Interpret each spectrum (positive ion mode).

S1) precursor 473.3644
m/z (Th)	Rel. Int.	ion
81.070	28.4	C6H9+
83.086	20.5	C6H11+
93.070	30.4	C7H9+
95.086	75.5	C7H11+
105.070	13.2	C8H9+
107.086	26.6	C8H11+
109.101	36.2	C8H13+
119.086	14.0	C9H11+
121.102	19.4	C9H13+
123.117	15.9	C9H15+
133.101	17.7
135.117	13.8	C10H15+
137.096	30.3	C9H13O+
145.101	17.9	C11H13+
147.081	10.5	C10H11O+
147.117	16.5	C11H15+
149.133	13.4	C11H17+
311.296	11.7
327.233	28.2	C22H31O2+
423.327	98.7	C29H43O2+
441.338	100.0	C29H45O3+
473.371	10.9
-> Ion C30H49O4+, likely [M+H]+ of C30H48O4; structure open. Estimated probability 0.84. tR 11.7 min.

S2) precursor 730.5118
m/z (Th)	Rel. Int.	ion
75.045	20.9	C3H7O2+
97.065	22.3	C6H9O+
107.086	50.3	C8H11+
109.101	19.4	C8H13+
121.102	16.9	C9H13+
123.081	15.2	C8H11O+
125.060	49.1	C7H9O2+
125.096	100.0	C8H13O+
133.102	15.6
149.097	49.6	C10H13O+
161.097	17.3	C11H13O+
167.107	16.9	C10H15O2+
189.128	22.7	C13H17O+
217.123	17.8	C14H17O2+
261.186	18.6	C17H25O2+
279.196	19.2	C17H27O3+
301.217	19.7	C20H29O2+
319.227	27.1	C20H31O3+
425.307	17.6
443.318	30.2
461.327	85.3
631.422	38.1	C37H59O8+
-> [M+NH4]+ of C39H68O11; a weak lead is CCCOC1CC2(CCC(C)(C3CCC(CC)(C4OC(C5OC(O)(CO)C(C)CC5C)CC4C)O3)O2)OC(C(C)C(OC)C(C)C(=O)O)C1C or something close to it. Estimated probability 0.50. tR 11.8 min.

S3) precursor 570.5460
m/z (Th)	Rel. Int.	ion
81.070	25.1	C6H9+
83.086	14.1	C6H11+
85.102	9.7	C6H13+
89.060	54.3
93.070	8.4	C7H9+
95.086	25.2	C7H11+
97.101	10.9	C7H13+
107.086	7.1	C8H11+
109.102	16.9	C8H13+
121.102	11.1	C9H13+
133.086	32.5
135.117	7.1	C10H15+
177.113	8.6
266.285	24.3	C18H36N+
268.264	8.0	C17H34NO+
280.300	6.7	C19H38N+
284.295	41.0	C18H38NO+
298.311	6.2	C19H40NO+
371.230	5.8
534.526	24.5	C35H68NO2+
552.536	100.0	C35H70NO3+
570.547	8.5	precursor
-> Ion C35H72NO4+, likely [M+H]+ of C35H71NO4; structure open. Estimated probability 0.92. tR 12.0 min.

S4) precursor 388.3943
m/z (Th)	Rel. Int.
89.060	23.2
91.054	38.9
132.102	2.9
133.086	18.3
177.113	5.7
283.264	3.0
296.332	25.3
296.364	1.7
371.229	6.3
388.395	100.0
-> By mass alone: 132.102 C6H14NO2+, 91.054 C7H7+, 89.060 C4H9O2+. Often a marker: 91.054 (benzyl or tropylium), 89.060 (polyethylene glycol unit); isomers are possible. tR 12.6 min.

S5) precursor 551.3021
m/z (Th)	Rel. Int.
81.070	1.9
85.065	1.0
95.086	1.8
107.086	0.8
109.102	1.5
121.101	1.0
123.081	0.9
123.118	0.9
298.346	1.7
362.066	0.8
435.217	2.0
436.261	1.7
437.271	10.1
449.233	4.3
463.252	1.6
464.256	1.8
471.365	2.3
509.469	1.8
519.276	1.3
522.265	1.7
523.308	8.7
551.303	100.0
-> Neutral losses: CO to 523.308, CH4O to 519.276. By mass alone: 121.101 C9H13+, 109.102 C8H13+, 107.086 C8H11+, 95.086 C7H11+, 85.065 C5H9O+, 81.070 C6H9+. tR 13.0 min.

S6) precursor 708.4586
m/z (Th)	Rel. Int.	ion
85.101	15.0	C6H13+
87.044	6.3	C4H7O2+
89.060	100.0	C4H9O2+
117.092	5.3	C6H13O2+
133.086	61.1
177.113	16.8	C8H17O4+
329.306	4.2	C20H41O3+
383.145	4.4
415.254	9.9	C18H39O10+
439.205	10.2
440.208	4.2
495.267	13.5
496.272	7.5
497.274	7.7
551.330	8.0
553.339	6.7
607.393	9.1
609.395	6.0
611.474	17.8	C32H67O10+
628.501	15.4
663.455	6.0
665.461	5.4
-> Ion C32H70NO13S+, likely [M+NH4]+ of C32H66O13S; structure open. Class: Organic sulfuric acids and derivatives. Estimated probability 0.82. tR 13.1 min.
Possible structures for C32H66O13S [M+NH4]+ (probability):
- 50% CCCCCCCCCCCCCCOCCOCCOCCOCCOCCOCCOCCOCCOCCOS(=O)(=O)O
- 50% something else

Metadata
Source given for the study: environmental samples
Acquired on: Q Exactive
Preparation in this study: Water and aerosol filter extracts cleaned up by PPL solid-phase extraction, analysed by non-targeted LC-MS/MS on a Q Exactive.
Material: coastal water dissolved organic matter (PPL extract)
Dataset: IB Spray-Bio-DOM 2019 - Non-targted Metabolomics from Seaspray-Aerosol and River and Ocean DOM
